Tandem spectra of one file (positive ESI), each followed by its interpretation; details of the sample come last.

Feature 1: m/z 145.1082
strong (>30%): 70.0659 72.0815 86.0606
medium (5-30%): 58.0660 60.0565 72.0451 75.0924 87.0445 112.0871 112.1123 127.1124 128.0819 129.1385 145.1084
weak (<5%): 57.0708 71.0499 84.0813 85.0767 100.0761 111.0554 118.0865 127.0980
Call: C5H13N4O+; most likely C5H12N4O as [M+H]+. No structure assigned. tR 942 s. CE 35.
Annotated peaks: 58.0660 C3H8N+ (loss of C2H5N3O); 70.0659 C4H8N+ (loss of CH5N3O); 72.0451 C3H6NO+ (loss of C2H7N3); 72.0815 C4H10N+ (loss of CH3N3O); 75.0924 C3H11N2+ (loss of C2H2N2O); 86.0606 C4H8NO+ (loss of CH5N3); 127.0980 C5H11N4+ (loss of H2O); 128.0819 C5H10N3O+ (loss of NH3); 145.1084 C5H13N4O+ precursor
Possible structures for C5H12N4O [M+H]+ (probability): 0.19 N=C(N)NCCCC=NO (in silico); 0.81 not listed

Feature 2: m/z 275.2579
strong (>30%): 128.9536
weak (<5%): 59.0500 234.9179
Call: Ion formula C16H35O3+; adduct and structure open. This scan alone may not settle the call. Much of the strong signal is not assigned to this ion. The spectrum may be mixed. tR 1190 s. CE 35.

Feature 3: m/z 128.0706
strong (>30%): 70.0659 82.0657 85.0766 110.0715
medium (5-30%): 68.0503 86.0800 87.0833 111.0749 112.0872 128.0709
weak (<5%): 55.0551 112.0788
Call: C6H10NO2+; most likely C6H9NO2 as [M+H]+. No structure assigned. tR 932 s. CE 35.

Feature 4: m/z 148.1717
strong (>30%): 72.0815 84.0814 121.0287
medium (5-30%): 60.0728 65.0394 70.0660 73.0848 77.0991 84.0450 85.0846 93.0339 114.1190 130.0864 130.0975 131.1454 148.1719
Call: Tentative composition C7H20N3+. What was isolated is the M+2 isotope of that ion. tR 951 s. CE 35.

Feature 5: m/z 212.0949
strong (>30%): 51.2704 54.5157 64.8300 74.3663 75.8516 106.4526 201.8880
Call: Ion formula C7H18NO4S+; adduct and structure open. This scan alone may not settle the call. Much of the strong signal is not assigned to this ion. tR 1261 s. CE 35.

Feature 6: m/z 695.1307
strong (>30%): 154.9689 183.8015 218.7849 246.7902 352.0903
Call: Likely inorganic or metal-containing ion. tR 1285 s. CE 35.

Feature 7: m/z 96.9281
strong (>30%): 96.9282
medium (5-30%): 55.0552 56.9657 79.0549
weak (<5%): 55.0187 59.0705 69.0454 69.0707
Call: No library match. No formula scored well. tR 1237 s. CE 35.

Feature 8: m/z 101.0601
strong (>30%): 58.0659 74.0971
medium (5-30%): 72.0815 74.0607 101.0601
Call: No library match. No formula scored well. tR 1040 s. CE 35.

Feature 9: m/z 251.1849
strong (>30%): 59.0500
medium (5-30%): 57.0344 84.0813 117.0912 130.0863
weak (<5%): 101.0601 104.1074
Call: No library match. No formula scored well. Low-mass fragments fit 117.0912 C6H13O2+, 84.0813 C5H10N+. Commonly read as 84.0813 (lysine or pipecolate immonium), though other structures fit. tR 859 s. CE 35.

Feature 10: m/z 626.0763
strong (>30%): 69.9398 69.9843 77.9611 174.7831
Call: Likely inorganic or metal-containing ion. tR 1313 s. CE 35.

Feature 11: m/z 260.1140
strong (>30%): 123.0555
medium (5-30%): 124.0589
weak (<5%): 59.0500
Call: C12H14N5O2+; most likely C12H13N5O2 as [M+H]+. No structure assigned. Class: Pyridines and derivatives. tR 888 s. CE 35.
Annotated peaks: 59.0500 C3H7O+; 123.0555 C6H7N2O+

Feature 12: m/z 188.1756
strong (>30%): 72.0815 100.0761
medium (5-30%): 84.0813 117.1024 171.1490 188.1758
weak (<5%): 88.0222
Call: [M+H]+ of C9H21N3O; probably N8-Acetylspermidine, CC(=O)NCCCCNCCCN or a near isomer. Class: Carboximidic acids and derivatives. tR 889 s. CE 35.
Annotated peaks: 72.0815 C4H10N+; 84.0813 C5H10N+; 100.0761 C5H10NO+ (loss of C4H12N2); 117.1024 C5H13N2O+ (loss of C4H9N); 171.1490 C9H19N2O+ (loss of NH3); 188.1758 C9H22N3O+ precursor
Possible structures for C9H21N3O [M+H]+ (probability): 0.30 N1-Acetylspermidine, CC(=O)NCCCNCCCCN; 0.06 N8-Acetylspermidine, CC(=O)NCCCCNCCCN; 0.64 not listed

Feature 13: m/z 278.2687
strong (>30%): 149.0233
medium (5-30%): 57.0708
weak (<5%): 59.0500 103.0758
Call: Ion formula C15H36NO3+; adduct and structure open. Another ion of the same compound would help confirm this. tR 1261 s. CE 35.

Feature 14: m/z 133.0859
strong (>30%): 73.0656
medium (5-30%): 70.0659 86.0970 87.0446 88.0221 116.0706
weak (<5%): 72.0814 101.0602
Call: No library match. No formula scored well. Losses from the precursor: C2H4O2 to 73.0656. Low-mass fragments fit 87.0446 C4H7O2+. tR 1065 s. CE 35.

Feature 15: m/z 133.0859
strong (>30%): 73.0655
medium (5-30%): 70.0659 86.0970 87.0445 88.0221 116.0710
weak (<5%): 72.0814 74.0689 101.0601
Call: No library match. No formula scored well. Losses from the precursor: C2H4O2 to 73.0655. Low-mass fragments fit 87.0445 C4H7O2+, 73.0655 C4H9O+. tR 1027 s. CE 35.

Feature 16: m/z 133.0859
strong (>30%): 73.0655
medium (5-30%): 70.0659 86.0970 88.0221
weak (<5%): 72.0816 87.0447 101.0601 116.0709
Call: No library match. No formula scored well. Losses from the precursor: C2H4O2 to 73.0655. tR 1093 s. CE 35.

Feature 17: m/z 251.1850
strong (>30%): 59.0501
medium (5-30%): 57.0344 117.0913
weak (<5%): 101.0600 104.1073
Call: [M+H]+ of C12H26O5; a weak lead is Tetrapropylene glycol, CC(O)COC(C)COC(C)COC(C)CO or something close to it. Class: Organooxygen compounds. tR 993 s. CE 35.
Annotated peaks: 57.0344 C3H5O+; 59.0501 C3H7O+; 117.0913 C6H13O2+
Possible structures for C12H26O5 [M+H]+ (probability): 0.33 Tetrapropylene glycol, CC(O)COC(C)COC(C)COC(C)CO; 0.07 CC(O)COCC(C)OC(C)COCC(C)O; 0.06 1-[2-[2-(2-hydroxypropoxy)propoxy]propoxy]propan-2-ol, CC(O)COCC(C)OCC(C)OCC(C)O; 0.04 3-[3-[3-(3-hydroxypropoxy)propoxy]propoxy]propan-1-ol, OCCCOCCCOCCCOCCCO; 0.50 not listed

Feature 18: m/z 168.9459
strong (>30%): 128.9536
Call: Likely inorganic or metal-containing ion. tR 1169 s. CE 35.

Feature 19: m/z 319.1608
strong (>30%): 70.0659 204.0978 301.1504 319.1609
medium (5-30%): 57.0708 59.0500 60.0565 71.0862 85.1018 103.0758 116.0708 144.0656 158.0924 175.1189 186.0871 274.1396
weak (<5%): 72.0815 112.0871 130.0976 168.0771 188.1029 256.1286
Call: C12H23N4O6+; most likely C12H22N4O6 as [M+H]+. No structure assigned. Class: Carboxylic acids and derivatives. tR 866 s. CE 35.
Annotated peaks: 57.0708 C4H9+; 59.0500 C3H7O+; 70.0659 C4H8N+; 71.0862 C5H11+; 72.0815 C4H10N+; 85.1018 C6H13+; 103.0758 C5H11O2+; 112.0871 C5H10N3+; 116.0708 C5H10NO2+; 130.0976 C5H12N3O+; 144.0656 C6H10NO3+; 158.0924 C6H12N3O2+; 168.0771 C7H10N3O2+; 175.1189 C6H15N4O2+; 186.0871 C7H12N3O3+; 188.1029 C7H14N3O3+; 204.0978 C7H14N3O4+; 319.1609 C12H23N4O6+ precursor
Possible structures for C12H22N4O6 [M+H]+ (probability): 0.32 Imidazolone A, NC(CCCN=C1NC(=O)C(CC(O)C(O)CO)N1)C(=O)O; 0.09 NC1=NC(CC(O)C(O)CO)C(=O)N1CCCC(N)C(=O)O; 0.07 N=C1NC(=O)C(CC(O)C(O)CO)N1CCCC(N)C(=O)O; 0.04 CC1(O)NC(=NCCCC(N)C(=O)O)NC(C)(C(=O)O)C1O; 0.48 not listed

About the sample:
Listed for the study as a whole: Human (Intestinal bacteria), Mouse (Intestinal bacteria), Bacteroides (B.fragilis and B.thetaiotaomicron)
Mass spectrometer: Thermo Q-Exactive HF
Time: 24 h
Material: microbial cells
Method: HILIC-HRMS
Treatment: 13C-labelled inulin tracer
Run details: sample source: Human feces
Study: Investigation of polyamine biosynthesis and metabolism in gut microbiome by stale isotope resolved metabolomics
